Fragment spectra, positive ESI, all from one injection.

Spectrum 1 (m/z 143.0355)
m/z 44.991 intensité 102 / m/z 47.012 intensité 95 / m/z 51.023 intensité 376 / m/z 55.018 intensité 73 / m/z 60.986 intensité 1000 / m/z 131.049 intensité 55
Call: By mass alone: 55.018 C3H3O+, 51.023 C4H3+. Observed at 5.0 min.

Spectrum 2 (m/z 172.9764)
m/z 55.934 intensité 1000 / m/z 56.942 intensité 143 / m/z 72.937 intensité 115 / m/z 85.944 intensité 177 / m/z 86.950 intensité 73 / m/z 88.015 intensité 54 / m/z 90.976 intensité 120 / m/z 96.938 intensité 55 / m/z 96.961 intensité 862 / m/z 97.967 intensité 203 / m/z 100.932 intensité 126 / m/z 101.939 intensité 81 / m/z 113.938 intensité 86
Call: Reads as inorganic or metal-containing ion. (p = 0.80). Observed at 5.2 min.

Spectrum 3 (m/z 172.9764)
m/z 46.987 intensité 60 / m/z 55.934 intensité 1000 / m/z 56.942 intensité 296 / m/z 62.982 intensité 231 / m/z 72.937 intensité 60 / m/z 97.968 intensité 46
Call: Reads as inorganic or metal-containing ion. (p = 0.80). Observed at 5.1 min.

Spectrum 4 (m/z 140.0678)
m/z 52.999 intensité 176 <CH2NaO+ (C4H9NO lost)> / m/z 54.034 intensité 385 <C3H4N+ (C2H7NaO2 lost)> / m/z 54.051 intensité 49 / m/z 54.946 intensité 195 / m/z 55.054 intensité 267 <C4H7+ (CH4NNaO2 lost)> / m/z 69.031 intensité 174 <C2H6NaO+ (C3H5NO lost)> / m/z 80.973 intensité 330 / m/z 81.070 intensité 153 / m/z 96.078 intensité 1000 <C4H11NNa+ (CO2 lost)> / m/z 96.107 intensité 51 / m/z 98.982 intensité 153 / m/z 108.082 intensité 300 / m/z 108.101 intensité 47 / m/z 140.069 intensité 187 <C5H11NNaO2+ precursor>
Call: Tentative composition C5H11NNaO2+. This scan alone may not settle the call. (p = 0.75). Observed at 5.1 min.
Ranked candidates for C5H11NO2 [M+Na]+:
  0.08 Amyl nitrite, CC(C)CCON=O
  0.03 VALINE, CC(C)C(N)C(=O)O
  0.89 none of these

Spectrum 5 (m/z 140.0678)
m/z 56.048 intensité 508 / m/z 66.034 intensité 494 <C4H4N+ (CH7NaO2 lost)> / m/z 67.055 intensité 676 <C5H7+ (H4NNaO2 lost)> / m/z 77.048 intensité 86 / m/z 79.054 intensité 221 / m/z 81.054 intensité 305 / m/z 83.938 intensité 546 / m/z 96.078 intensité 1000 <C4H11NNa+ (CO2 lost)> / m/z 98.984 intensité 849 / m/z 99.006 intensité 106
Call: Tentative composition C5H11NNaO2+. This scan alone may not settle the call. (p = 0.83). Observed at 5.2 min.

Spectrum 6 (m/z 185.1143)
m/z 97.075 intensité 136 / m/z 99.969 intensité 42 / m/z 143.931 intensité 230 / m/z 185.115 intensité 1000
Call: Reads as inorganic or metal-containing ion. This scan alone may not settle the call. (p = 0.76). Observed at 5.1 min.

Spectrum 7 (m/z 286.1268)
m/z 57.033 intensité 98 <C3H5O+> / m/z 69.032 intensité 81 <C4H5O+> / m/z 73.028 intensité 113 <C3H5O2+> / m/z 85.029 intensité 148 <C4H5O2+> / m/z 88.075 intensité 80 <C4H10NO+> / m/z 105.033 intensité 103 <C7H5O+> / m/z 120.045 intensité 369 <C7H6NO+> / m/z 122.060 intensité 274 <C7H8NO+> / m/z 130.062 intensité 118 / m/z 132.044 intensité 1000 <C8H6NO+> / m/z 134.057 intensité 110 / m/z 138.055 intensité 167 <C7H8NO2+> / m/z 146.060 intensité 190 <C9H8NO+> / m/z 150.054 intensité 273 <C8H8NO2+> / m/z 154.018 intensité 76 / m/z 159.093 intensité 79 / m/z 172.075 intensité 188 <C11H10NO+> / m/z 190.079 intensité 65 / m/z 200.070 intensité 241 <C12H10NO2+ (CH10O4 lost)> / m/z 216.794 intensité 49 / m/z 218.080 intensité 375 <C12H12NO3+ (CH8O3 lost)> / m/z 218.107 intensité 42
Call: Tentative composition C13H20NO6+. (p = 0.64). Observed at 5.2 min.
Ranked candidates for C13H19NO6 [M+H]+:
  0.36 methyl 2-(2,3,4,5-tetrahydroxypentylamino)benzoate, COC(=O)c1ccccc1NCC(O)C(O)C(O)CO
  0.64 none of these

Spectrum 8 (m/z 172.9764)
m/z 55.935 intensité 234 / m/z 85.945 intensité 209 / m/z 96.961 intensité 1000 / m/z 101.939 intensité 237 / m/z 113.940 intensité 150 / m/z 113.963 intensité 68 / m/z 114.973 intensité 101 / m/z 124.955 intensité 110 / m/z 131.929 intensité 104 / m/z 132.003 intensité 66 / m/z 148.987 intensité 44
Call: Reads as inorganic or metal-containing ion. (p = 0.80). Observed at 5.0 min.

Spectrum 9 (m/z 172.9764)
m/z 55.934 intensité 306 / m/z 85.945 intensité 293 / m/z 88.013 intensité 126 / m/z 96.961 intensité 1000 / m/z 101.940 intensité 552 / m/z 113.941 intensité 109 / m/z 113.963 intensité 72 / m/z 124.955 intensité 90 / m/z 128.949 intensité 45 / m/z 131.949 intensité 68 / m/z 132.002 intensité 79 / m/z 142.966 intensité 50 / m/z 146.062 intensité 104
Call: Reads as inorganic or metal-containing ion. (p = 0.80). Observed at 5.1 min.

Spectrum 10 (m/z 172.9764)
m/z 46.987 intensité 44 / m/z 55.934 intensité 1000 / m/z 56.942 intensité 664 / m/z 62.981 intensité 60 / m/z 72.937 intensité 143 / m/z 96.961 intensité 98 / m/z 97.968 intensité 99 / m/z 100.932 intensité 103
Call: Reads as inorganic or metal-containing ion. (p = 0.80). Observed at 5.1 min.

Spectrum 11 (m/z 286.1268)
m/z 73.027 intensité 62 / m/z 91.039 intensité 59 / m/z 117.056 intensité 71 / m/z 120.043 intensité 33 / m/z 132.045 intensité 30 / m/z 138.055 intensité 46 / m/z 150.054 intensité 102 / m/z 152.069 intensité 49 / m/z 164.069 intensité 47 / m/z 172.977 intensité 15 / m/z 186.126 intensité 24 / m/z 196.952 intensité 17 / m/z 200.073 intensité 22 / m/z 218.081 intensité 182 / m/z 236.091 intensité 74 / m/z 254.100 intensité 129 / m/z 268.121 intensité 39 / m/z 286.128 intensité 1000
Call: Mass differences fit CH4O to 254.100. By mass alone: 91.039 C3H7O3+. Observed at 5.2 min.

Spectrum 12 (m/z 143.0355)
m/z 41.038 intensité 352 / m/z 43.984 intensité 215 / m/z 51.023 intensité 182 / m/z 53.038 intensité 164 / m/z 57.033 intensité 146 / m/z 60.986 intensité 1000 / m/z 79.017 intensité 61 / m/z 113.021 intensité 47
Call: By mass alone: 53.038 C4H5+, 51.023 C4H3+, 41.038 C3H5+. Observed at 5.1 min.

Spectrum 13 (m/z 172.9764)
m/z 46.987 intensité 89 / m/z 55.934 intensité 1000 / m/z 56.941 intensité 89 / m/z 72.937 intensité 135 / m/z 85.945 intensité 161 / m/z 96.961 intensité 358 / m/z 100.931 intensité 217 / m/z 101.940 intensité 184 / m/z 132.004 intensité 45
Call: Reads as inorganic or metal-containing ion. (p = 0.80). Observed at 5.1 min.

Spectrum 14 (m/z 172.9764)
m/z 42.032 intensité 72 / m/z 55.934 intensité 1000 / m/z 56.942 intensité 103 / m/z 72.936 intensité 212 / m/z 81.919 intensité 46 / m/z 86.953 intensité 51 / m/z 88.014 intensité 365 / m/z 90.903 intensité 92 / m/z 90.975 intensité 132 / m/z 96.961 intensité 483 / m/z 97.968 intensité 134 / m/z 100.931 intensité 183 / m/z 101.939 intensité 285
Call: Reads as inorganic or metal-containing ion. (p = 0.80). Observed at 5.0 min.

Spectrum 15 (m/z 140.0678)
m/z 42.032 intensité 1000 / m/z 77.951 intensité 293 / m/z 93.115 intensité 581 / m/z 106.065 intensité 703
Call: Tentative composition C5H11NNaO2+. This scan alone may not settle the call. Much of the strong signal is not assigned to this ion. Observed at 5.0 min.

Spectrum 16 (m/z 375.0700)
m/z 188.112 intensité 65 / m/z 297.040 intensité 1000 <C16H9O6+ (C2H6O3 lost)> / m/z 298.039 intensité 46 / m/z 299.020 intensité 137 / m/z 339.051 intensité 873 <C18H11O7+ (2 H2O lost)> / m/z 340.052 intensité 68
Call: Likely formula C18H14O9 ([M+H]+, ion C18H15O9+). This scan alone may not settle the call. (p = 0.92). Observed at 5.1 min.

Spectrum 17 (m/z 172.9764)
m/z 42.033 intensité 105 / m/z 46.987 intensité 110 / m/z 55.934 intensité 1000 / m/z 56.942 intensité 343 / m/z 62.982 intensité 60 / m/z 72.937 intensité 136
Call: Reads as inorganic or metal-containing ion. (p = 0.80). Observed at 5.0 min.

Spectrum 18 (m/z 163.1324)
m/z 41.038 intensité 462 <C3H5+> / m/z 43.017 intensité 342 <C2H3O+> / m/z 43.032 intensité 53 / m/z 44.990 intensité 231 / m/z 45.033 intensité 1000 <C2H5O+> / m/z 115.054 intensité 190
Call: Likely formula C8H18O3 ([M+H]+, ion C8H19O3+). (p = 0.73). Observed at 5.2 min.
Ranked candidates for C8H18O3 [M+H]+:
  0.15 Diethylene glycol diethyl ether, CCOCCOCCOCC
  0.11 3-(hydroxymethyl)-2-methylhexane-2,5-diol, CC(O)CC(CO)C(C)(C)O
  0.10 octane-1,5,7-triol, CC(O)CC(O)CCCCO
  0.07 octane-2,4,7-triol, CC(O)CCC(O)CC(C)O
  0.57 none of these

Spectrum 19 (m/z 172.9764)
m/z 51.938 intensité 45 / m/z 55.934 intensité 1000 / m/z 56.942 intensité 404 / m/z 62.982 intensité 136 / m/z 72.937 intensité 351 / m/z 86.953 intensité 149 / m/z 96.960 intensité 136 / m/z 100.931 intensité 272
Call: Reads as inorganic or metal-containing ion. (p = 0.80). Observed at 5.2 min.

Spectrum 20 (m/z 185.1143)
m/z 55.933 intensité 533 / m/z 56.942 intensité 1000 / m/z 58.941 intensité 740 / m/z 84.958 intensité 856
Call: Reads as inorganic or metal-containing ion. This scan alone may not settle the call. (p = 0.78). Observed at 5.2 min.

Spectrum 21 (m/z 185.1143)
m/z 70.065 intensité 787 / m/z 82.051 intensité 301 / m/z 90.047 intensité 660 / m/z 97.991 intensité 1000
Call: Reads as inorganic or metal-containing ion. This scan alone may not settle the call. (p = 0.78). Observed at 5.0 min.

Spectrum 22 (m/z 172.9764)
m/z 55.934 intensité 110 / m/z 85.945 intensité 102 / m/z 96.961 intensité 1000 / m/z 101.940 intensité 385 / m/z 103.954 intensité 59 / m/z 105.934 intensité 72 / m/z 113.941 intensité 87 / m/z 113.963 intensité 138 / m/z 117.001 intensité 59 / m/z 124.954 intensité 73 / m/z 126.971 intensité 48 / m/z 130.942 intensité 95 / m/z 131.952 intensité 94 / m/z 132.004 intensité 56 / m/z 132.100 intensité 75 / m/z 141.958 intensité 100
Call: Reads as inorganic or metal-containing ion. (p = 0.80). Observed at 5.1 min.

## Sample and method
Source: Aspergillus section Flavi
MS platform: Agilent Quadrupole Time-of-Flight LC/MS
Study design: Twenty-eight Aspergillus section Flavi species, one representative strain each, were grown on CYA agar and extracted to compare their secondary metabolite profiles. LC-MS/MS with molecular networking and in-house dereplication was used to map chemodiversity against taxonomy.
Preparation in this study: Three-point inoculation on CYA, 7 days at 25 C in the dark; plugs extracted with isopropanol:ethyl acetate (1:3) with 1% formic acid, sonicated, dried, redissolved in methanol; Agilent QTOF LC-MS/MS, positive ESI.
Run details: extract: isopropanol:ethyl acetate (1:3) with 1% formic acid; material: agar culture plugs; medium: Czapek yeast agar (CYA); time: 7 days
Study: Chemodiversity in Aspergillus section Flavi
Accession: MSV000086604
